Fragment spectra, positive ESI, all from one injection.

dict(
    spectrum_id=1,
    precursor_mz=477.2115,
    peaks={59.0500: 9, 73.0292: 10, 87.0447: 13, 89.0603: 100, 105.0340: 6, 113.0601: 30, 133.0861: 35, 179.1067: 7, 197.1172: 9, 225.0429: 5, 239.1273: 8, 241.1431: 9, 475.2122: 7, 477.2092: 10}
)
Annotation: Small ions: 113.0601 C6H9O2+, 89.0603 C4H9O2+, 87.0447 C4H7O2+, 73.0292 C3H5O2+. Often a marker: 89.0603 (polyethylene glycol unit); isomers are possible. RT 398 s.

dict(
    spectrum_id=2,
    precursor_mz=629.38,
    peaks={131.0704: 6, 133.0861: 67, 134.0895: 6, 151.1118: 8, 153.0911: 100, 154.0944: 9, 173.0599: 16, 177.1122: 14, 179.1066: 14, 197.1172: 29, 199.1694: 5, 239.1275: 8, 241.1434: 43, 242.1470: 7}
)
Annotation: Small ions: 131.0704 C6H11O3+. RT 400 s.

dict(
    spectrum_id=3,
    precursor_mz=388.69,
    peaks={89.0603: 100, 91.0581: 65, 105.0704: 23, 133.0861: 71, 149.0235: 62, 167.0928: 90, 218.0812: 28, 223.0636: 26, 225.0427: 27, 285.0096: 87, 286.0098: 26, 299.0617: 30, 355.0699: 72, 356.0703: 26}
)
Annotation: Small ions: 105.0704 C8H9+, 89.0603 C4H9O2+. Often a marker: 89.0603 (polyethylene glycol unit); isomers are possible. RT 400 s.

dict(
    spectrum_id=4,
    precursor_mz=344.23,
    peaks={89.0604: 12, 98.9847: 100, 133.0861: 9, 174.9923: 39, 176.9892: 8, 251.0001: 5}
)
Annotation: Small ions: 89.0604 C4H9O2+. RT 400 s.

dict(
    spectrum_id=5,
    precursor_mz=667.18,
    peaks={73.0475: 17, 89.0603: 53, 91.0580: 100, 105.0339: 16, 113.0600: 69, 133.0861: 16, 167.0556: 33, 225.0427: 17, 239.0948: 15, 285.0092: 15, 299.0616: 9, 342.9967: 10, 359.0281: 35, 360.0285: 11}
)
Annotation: Small ions: 113.0600 C6H9O2+, 89.0603 C4H9O2+. Often a marker: 89.0603 (polyethylene glycol unit); isomers are possible. RT 400 s.

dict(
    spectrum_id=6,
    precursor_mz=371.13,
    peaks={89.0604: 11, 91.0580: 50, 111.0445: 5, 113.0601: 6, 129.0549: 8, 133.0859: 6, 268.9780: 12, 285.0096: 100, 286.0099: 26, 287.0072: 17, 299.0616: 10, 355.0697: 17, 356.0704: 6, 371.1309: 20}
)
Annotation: Likely siloxane background ion. RT 401 s.

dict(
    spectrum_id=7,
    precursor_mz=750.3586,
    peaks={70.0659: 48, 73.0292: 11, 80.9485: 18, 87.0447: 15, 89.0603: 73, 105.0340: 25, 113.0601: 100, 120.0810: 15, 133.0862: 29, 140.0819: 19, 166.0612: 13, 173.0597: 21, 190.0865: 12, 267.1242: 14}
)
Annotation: Small ions: 166.0612 C7H8N3O2+, 140.0819 C6H10N3O+, 120.0810 C8H10N+, 113.0601 C6H9O2+, 89.0603 C4H9O2+, 87.0447 C4H7O2+, 73.0292 C3H5O2+, 70.0659 C4H8N+. Often a marker: 89.0603 (polyethylene glycol unit), 70.0659 (proline immonium); isomers are possible. RT 401 s.

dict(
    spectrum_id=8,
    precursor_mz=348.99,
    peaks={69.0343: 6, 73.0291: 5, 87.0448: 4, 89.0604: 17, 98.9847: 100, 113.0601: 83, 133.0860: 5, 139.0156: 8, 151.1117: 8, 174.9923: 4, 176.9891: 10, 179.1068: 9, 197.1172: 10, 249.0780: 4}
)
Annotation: Small ions: 113.0601 C6H9O2+, 89.0604 C4H9O2+, 73.0291 C3H5O2+, 69.0343 C4H5O+. Often a marker: 89.0604 (polyethylene glycol unit); isomers are possible. RT 403 s.

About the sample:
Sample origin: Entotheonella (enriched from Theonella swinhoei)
MS platform: Q Exactive
Project: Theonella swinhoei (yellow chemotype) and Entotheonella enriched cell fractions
